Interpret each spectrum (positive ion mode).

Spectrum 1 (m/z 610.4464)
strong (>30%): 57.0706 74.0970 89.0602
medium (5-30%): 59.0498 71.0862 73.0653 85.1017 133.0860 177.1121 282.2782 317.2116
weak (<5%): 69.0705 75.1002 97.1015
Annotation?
Tentative composition C38H60NO5+. RT 10.6 min.
Assigned peaks: 317.2116 C20H29O3+; 85.1017 C6H13+; 74.0970 C4H12N+; 73.0653 C4H9O+; 71.0862 C5H11+; 69.0705 C5H9+; 59.0498 C3H7O+; 57.0706 C4H9+

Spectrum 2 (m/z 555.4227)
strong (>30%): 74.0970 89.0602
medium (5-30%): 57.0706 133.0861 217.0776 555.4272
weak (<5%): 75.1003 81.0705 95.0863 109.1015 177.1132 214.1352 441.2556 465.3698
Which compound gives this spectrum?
Tentative composition C30H60NaO7+. Another ion of the same compound would help confirm this. Some main peaks are unassigned, so the spectrum may be mixed. RT 10.7 min.

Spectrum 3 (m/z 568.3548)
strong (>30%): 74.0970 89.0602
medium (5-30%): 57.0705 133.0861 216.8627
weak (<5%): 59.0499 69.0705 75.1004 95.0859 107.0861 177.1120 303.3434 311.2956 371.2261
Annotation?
Fragments with one fitting formula: 89.0602 C4H9O2+, 74.0970 C4H12N+. Often a marker: 89.0602 (polyethylene glycol unit); isomers are possible. RT 10.7 min.

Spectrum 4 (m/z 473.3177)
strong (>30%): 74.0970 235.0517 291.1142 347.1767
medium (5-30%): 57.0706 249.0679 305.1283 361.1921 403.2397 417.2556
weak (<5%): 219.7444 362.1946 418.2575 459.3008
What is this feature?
Neutral losses: C4H8 to 417.2556. Fragments with one fitting formula: 74.0970 C4H12N+. RT 10.7 min.

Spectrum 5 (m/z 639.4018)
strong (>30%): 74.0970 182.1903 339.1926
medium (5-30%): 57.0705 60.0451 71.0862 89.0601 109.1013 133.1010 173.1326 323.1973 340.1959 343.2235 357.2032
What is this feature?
The ion is C40H56NaO5+. Another ion of the same compound would help confirm this. RT 10.7 min.

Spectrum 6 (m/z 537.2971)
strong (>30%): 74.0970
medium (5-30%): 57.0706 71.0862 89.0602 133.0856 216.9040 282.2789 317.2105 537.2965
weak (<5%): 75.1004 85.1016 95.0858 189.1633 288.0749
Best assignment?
Fragments with one fitting formula: 89.0602 C4H9O2+, 74.0970 C4H12N+. Often a marker: 89.0602 (polyethylene glycol unit); isomers are possible. RT 10.7 min.

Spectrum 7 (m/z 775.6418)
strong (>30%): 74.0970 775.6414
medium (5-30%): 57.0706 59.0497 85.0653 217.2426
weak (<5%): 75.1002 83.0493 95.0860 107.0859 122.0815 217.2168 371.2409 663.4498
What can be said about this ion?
Fragments with one fitting formula: 85.0653 C5H9O+, 74.0970 C4H12N+, 59.0497 C3H7O+. RT 10.7 min.

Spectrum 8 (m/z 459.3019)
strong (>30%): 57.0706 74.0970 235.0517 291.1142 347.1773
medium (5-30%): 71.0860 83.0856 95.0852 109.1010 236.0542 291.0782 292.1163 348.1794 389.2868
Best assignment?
Likely formula C28H43O3P ([M+H]+, ion C28H44O3P+). Class: Benzene and substituted derivatives. This scan alone may not settle the call. RT 10.7 min.
Chance of each structure for C28H43O3P [M+H]+: 0.12 bis(2,4-ditert-butylphenyl) hydrogen phosphite, CC(C)(C)c1ccc(OP(O)Oc2ccc(C(C)(C)C)cc2C(C)(C)C)c(C(C)(C)C)c1; 0.03 bis(3,4-ditert-butylphenyl) hydrogen phosphite, CC(C)(C)c1ccc(OP(O)Oc2ccc(C(C)(C)C)c(C(C)(C)C)c2)cc1C(C)(C)C; 0.85 not listed
Assigned peaks: 347.1773 C20H28O3P+; 291.1142 C16H20O3P+; 235.0517 C12H12O3P+; 109.1010 C8H13+; 95.0852 C7H11+; 83.0856 C6H11+; 71.0860 C5H11+; 57.0706 C4H9+

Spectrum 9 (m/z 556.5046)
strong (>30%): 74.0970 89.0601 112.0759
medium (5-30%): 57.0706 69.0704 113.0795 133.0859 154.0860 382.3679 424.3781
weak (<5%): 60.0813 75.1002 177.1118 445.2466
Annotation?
Fragments with one fitting formula: 154.0860 C8H12NO2+, 112.0759 C6H10NO+, 89.0601 C4H9O2+, 74.0970 C4H12N+, 69.0704 C5H9+. Often a marker: 89.0601 (polyethylene glycol unit); isomers are possible. RT 10.8 min.

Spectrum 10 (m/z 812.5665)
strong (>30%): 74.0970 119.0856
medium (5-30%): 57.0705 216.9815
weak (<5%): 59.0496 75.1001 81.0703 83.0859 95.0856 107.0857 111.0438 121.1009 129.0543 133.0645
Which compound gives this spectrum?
Fragments with one fitting formula: 119.0856 C9H11+, 74.0970 C4H12N+. RT 10.8 min.

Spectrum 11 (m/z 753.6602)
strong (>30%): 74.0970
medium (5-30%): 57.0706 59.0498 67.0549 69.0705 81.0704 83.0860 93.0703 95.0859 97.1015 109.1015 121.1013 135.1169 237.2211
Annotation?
Fragments with one fitting formula: 135.1169 C10H15+, 109.1015 C8H13+, 97.1015 C7H13+, 95.0859 C7H11+, 93.0703 C7H9+, 83.0860 C6H11+, 81.0704 C6H9+, 74.0970 C4H12N+. RT 10.8 min.

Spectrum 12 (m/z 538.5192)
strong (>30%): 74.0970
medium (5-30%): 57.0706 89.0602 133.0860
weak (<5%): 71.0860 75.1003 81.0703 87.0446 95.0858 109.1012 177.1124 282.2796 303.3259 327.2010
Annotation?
Tentative composition C34H68NO3+. RT 10.8 min.
Assigned peaks: 74.0970 C4H12N+; 57.0706 C4H9+

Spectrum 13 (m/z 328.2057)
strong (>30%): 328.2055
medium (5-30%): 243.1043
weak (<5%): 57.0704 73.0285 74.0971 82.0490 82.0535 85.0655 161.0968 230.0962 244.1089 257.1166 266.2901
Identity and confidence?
Formula candidates: C24H26N+ (39% of fragment height). Under C24H26N+: main product ions: 230.0962 C17H12N+, 74.0971 C4H12N+, 57.0704 C4H9+. RT 10.9 min.

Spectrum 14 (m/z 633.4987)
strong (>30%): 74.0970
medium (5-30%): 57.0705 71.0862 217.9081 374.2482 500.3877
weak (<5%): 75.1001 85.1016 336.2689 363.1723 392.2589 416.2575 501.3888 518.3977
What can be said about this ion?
Fragments with one fitting formula: 74.0970 C4H12N+. Formula candidates: C41H65N2O3+ (52% of fragment height). RT 10.9 min.

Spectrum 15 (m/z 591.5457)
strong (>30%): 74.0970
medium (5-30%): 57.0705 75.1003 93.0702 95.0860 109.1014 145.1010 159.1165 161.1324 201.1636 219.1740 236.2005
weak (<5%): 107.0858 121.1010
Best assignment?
Formula candidates: C37H71N2O3+ (81% of fragment height). Top candidate: [M+H]+ of C37H70N2O3. Under C37H71N2O3+: fragment formulas: 236.2005 C15H26NO+, 219.1740 C15H23O+, 201.1636 C15H21+, 161.1324 C12H17+, 109.1014 C8H13+, 95.0860 C7H11+, 93.0702 C7H9+, 74.0970 C4H12N+, 57.0705 C4H9+. RT 10.9 min.

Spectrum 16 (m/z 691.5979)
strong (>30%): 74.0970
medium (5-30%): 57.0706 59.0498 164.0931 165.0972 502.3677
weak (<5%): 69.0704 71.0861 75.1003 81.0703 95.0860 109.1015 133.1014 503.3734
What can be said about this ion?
Fragments with one fitting formula: 164.0931 C7H10N5+, 74.0970 C4H12N+. RT 10.9 min.

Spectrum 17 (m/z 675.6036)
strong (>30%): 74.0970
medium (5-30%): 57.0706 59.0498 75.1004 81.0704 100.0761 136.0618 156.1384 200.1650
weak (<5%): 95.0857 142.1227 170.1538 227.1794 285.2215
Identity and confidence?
Tentative composition C42H79N2O4+. Another ion of the same compound would help confirm this. RT 10.9 min.
Assigned peaks: 200.1650 C11H22NO2+; 156.1384 C9H18NO+; 142.1227 C8H16NO+; 100.0761 C5H10NO+; 95.0857 C7H11+; 81.0704 C6H9+; 74.0970 C4H12N+; 59.0498 C3H7O+; 57.0706 C4H9+

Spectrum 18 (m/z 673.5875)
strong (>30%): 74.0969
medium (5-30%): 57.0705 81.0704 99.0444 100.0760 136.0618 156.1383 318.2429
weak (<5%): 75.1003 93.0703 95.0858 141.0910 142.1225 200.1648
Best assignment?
Formula candidates: C42H77N2O4+ (78% of fragment height). Under C42H77N2O4+: assigned ions: 318.2429 C20H32NO2+, 156.1383 C9H18NO+, 142.1225 C8H16NO+, 100.0760 C5H10NO+, 99.0444 C5H7O2+, 95.0858 C7H11+, 93.0703 C7H9+, 81.0704 C6H9+, 74.0969 C4H12N+, 57.0705 C4H9+. RT 10.9 min.

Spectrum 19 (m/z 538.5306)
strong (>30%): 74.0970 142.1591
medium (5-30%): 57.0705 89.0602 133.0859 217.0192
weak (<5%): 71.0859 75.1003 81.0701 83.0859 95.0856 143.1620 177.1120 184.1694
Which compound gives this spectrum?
Fragments with one fitting formula: 142.1591 C9H20N+, 89.0602 C4H9O2+, 74.0970 C4H12N+. Often a marker: 89.0602 (polyethylene glycol unit); isomers are possible. RT 11.0 min.

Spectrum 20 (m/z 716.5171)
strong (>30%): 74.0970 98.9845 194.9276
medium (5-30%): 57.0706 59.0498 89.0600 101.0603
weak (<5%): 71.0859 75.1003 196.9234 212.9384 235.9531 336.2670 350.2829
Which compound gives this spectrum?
Fragments with one fitting formula: 101.0603 C5H9O2+, 89.0600 C4H9O2+, 74.0970 C4H12N+. RT 11.0 min.

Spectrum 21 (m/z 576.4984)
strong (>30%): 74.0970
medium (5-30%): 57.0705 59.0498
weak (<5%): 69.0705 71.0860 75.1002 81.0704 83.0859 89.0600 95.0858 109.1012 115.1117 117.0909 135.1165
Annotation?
Tentative composition C36H66NO4+. RT 11.0 min.
Assigned peaks: 59.0498 C3H7O+; 57.0705 C4H9+

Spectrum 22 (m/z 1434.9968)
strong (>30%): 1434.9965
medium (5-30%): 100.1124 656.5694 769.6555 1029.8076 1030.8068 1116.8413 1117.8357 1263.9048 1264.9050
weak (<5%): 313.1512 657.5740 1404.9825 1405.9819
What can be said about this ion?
Fragments with one fitting formula: 100.1124 C6H14N+. RT 11.0 min.

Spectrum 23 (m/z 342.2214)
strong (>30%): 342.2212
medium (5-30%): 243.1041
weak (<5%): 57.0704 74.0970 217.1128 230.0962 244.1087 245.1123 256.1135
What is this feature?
[M+H]+ of C25H27N; best candidate, uncertain: 7-octylbenzo[c]acridine, CCCCCCCCc1c2ccccc2nc2c1ccc1ccccc12. Class: Quinolines and derivatives. RT 11.0 min.
Chance of each structure for C25H27N [M+H]+: 0.50 7-octylbenzo[c]acridine, CCCCCCCCc1c2ccccc2nc2c1ccc1ccccc12; 0.50 not listed
Assigned peaks: 342.2212 precursor; 243.1041 C18H13N+•; 230.0962 C17H12N+; 74.0970 C4H12N+

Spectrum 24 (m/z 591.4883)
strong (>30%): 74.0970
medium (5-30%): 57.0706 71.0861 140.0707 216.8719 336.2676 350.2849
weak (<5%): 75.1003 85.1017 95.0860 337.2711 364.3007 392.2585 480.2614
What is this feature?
Fragments with one fitting formula: 140.0707 C7H10NO2+, 74.0970 C4H12N+. Formula candidates: C39H63N2O2+ (54% of fragment height). RT 11.0 min.

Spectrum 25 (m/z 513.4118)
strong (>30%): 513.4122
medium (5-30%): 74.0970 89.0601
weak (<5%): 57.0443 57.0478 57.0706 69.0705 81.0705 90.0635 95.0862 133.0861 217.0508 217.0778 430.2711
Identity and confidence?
Tentative composition C28H58NaO6+. Another ion of the same compound would help confirm this. RT 11.0 min.

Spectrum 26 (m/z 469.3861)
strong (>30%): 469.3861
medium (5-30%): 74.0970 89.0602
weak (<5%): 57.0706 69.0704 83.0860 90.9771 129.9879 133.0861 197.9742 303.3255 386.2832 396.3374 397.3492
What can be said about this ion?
The ion is C26H54NaO5+. Another ion of the same compound would help confirm this. RT 11.1 min.

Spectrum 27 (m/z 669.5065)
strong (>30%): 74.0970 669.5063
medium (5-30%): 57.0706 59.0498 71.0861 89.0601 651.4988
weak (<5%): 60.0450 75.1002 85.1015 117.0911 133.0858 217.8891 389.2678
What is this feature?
Tentative composition C40H70NaO6+. Another ion of the same compound would help confirm this. RT 11.1 min.

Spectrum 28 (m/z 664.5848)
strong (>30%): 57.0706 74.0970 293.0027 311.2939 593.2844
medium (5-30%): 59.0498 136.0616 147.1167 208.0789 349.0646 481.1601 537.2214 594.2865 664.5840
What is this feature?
Likely the lipid Cer 39:0;O4 (C39H79NO5, [M+Na]+). Another ion of the same compound would help confirm this. RT 11.1 min.
Assigned peaks: 664.5840 precursor; 311.2939 C20H39O2+; 136.0616 C4H10NO4+; 74.0970 C4H12N+; 59.0498 C3H7O+; 57.0706 C4H9+

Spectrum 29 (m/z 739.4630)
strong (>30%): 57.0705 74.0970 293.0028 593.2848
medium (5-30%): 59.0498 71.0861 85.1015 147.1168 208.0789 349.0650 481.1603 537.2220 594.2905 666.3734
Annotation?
Fragments with one fitting formula: 85.1015 C6H13+, 74.0970 C4H12N+, 71.0861 C5H11+. RT 11.1 min.

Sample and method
Source given for the study: environmental samples
MS platform: Q Exactive HF
Study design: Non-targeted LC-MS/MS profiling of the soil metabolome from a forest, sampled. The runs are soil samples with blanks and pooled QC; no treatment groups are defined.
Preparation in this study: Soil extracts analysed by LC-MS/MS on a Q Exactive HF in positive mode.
Material: forest soil
Setting: forest
Method: positive mode LC-MS/MS, Q Exactive HF
Study: Tuebingen Forest Soil Meta-Metabolome
